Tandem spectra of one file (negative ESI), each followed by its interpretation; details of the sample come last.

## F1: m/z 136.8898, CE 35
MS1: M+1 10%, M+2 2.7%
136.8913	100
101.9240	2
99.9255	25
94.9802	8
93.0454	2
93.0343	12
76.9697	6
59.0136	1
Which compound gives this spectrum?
Reads as inorganic or metal-containing ion. Retention 5.6 min.

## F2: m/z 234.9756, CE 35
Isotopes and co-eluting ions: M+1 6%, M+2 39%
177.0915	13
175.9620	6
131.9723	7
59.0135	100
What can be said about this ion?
By mass alone: 59.0135 C2H3O2-. Tentative formulas, best first: C6H4ClN2O6- (56% of fragment height). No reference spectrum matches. Retention 4.3 min.

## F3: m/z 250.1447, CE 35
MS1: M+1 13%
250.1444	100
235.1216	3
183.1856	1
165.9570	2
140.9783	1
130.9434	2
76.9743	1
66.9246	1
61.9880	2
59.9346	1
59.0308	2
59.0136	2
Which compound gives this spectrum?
Tentative composition C14H20NO3-. Retention 3.8 min.

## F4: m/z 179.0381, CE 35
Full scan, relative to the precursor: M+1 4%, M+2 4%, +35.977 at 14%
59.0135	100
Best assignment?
Tentative composition C6H11O4S-. Retention 5.8 min.
Peaks:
- 59.0135: C2H3O2-

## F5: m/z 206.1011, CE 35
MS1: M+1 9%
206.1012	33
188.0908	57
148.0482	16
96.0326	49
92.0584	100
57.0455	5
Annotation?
Mass differences fit H2O to 188.0908. By mass alone: 57.0455 C2H5N2-. No confident formula. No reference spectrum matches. Retention 5.6 min.

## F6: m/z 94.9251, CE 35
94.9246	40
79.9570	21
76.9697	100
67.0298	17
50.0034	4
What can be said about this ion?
Reads as inorganic or metal-containing ion. Retention 5.2 min.

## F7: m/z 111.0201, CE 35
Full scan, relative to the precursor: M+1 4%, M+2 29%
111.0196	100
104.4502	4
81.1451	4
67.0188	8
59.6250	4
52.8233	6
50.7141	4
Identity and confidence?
Composition C4H3N2O2-; not identified further. A better scan would help confirm this. Retention 5.1 min.

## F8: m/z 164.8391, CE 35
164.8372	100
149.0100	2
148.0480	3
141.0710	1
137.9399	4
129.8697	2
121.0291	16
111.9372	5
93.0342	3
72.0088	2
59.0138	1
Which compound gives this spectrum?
No confident formula. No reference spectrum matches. Retention 5.2 min.

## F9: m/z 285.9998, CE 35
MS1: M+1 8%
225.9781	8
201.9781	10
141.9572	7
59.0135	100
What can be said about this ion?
By mass alone: 59.0135 C2H3O2-. Tentative formulas, best first: C5H10N3O7P2- (83% of fragment height). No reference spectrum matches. Retention 4.0 min.

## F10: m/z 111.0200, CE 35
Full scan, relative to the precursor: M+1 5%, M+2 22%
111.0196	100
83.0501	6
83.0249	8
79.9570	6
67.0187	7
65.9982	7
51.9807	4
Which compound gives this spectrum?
Composition C4H3N2O2-; not identified further. Retention 4.0 min.

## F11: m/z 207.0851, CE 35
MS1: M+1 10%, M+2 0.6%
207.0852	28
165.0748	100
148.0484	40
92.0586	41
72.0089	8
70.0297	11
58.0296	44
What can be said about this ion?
Mass differences fit C2H2O to 165.0748. By mass alone: 72.0089 C2H2NO2-, 70.0297 C3H4NO-, 58.0296 C2H4NO-. No confident formula. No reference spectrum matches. Retention 4.8 min.

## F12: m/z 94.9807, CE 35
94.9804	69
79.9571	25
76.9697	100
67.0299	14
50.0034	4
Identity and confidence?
Reads as inorganic or metal-containing ion. Retention 5.0 min.

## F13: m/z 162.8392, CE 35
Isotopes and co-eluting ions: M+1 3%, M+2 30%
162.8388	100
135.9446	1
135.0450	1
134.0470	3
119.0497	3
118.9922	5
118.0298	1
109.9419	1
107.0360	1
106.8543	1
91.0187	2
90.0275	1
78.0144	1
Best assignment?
No confident formula. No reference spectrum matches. Retention 5.5 min.

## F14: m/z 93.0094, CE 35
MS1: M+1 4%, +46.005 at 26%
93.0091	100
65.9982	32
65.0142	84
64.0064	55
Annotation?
Tentatively 2-(hydroxymethylidene)propanedinitrile, N#CC(C#N)=CO (C4H2N2O, [M-H]-). Retention 4.6 min.
Candidates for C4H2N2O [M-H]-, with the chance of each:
- 2-(hydroxymethylidene)propanedinitrile, N#CC(C#N)=CO (0.52)
- other (0.48)
Peaks:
- 64.0064: C3N2-•
- 65.0142: C3HN2- loss of CO
- 65.9982: C3NO- loss of HCN
- 93.0091: C4HN2O- precursor

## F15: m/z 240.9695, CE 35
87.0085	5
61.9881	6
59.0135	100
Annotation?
Tentative formulas, best first: C4H6N2O6PS- (75% of fragment height). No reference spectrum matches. Retention 4.3 min.

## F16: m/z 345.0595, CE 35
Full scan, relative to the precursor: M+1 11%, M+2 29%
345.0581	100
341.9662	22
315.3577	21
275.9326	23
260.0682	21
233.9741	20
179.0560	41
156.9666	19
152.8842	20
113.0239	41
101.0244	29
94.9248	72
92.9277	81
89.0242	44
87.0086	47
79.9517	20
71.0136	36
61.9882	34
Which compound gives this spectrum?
By mass alone: 113.0239 C5H5O3-, 101.0244 C4H5O3-, 89.0242 C3H5O3-, 87.0086 C3H3O3-, 71.0136 C3H3O2-. No confident formula. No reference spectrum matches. Retention 5.7 min.

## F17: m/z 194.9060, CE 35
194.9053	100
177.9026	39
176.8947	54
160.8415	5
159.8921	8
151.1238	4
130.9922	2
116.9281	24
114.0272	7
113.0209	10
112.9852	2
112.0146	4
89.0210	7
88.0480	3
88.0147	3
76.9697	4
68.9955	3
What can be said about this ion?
Reads as metal adduct ion. Retention 5.7 min.

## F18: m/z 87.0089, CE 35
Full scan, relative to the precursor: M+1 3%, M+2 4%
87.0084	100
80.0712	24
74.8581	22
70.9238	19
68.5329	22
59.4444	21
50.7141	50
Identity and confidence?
Composition C3H3O3-; not identified further. A better scan would help confirm this. Much of the strong signal is not assigned to this ion. Retention 5.4 min.

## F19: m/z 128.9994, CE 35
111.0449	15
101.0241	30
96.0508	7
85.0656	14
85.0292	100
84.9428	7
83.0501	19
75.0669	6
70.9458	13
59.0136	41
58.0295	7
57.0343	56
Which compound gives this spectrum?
By mass alone: 57.0343 C3H5O-. No confident formula. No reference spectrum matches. The spectrum may be mixed. Retention 5.4 min.

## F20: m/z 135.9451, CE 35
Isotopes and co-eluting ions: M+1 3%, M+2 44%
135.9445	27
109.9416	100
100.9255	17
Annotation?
Reads as inorganic or metal-containing ion. Retention 5.2 min.

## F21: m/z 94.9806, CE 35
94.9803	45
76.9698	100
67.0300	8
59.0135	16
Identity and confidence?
Reads as inorganic or metal-containing ion. The spectrum may be mixed. Retention 5.6 min.

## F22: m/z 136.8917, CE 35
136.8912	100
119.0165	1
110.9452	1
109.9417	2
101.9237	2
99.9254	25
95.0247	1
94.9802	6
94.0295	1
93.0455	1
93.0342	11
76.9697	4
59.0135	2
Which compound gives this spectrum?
No confident formula. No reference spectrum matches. Retention 5.2 min.

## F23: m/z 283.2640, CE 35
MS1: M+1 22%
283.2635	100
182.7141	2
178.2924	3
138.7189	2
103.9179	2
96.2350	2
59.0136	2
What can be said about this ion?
Composition C18H35O2-; not identified further. A better scan would help confirm this. Retention 4.6 min.

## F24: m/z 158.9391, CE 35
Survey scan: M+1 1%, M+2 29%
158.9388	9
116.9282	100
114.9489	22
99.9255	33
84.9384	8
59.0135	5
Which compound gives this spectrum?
Reads as inorganic or metal-containing ion. Retention 4.9 min.

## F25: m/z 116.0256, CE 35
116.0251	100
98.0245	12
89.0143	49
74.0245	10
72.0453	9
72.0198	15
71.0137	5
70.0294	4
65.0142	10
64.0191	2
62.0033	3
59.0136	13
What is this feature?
Likely formula C6H3N3 ([M-H]-, ion C6H2N3-). The spectrum may be mixed. Retention 5.3 min.

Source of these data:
Source: Homo sapiens
MS platform: Thermo Orbitrap Fusion Lumos Tribrid
Clinical group: leukemia
Method: HILIC negative mode
Material: pre-infusion CD19 CAR-T cells
Sample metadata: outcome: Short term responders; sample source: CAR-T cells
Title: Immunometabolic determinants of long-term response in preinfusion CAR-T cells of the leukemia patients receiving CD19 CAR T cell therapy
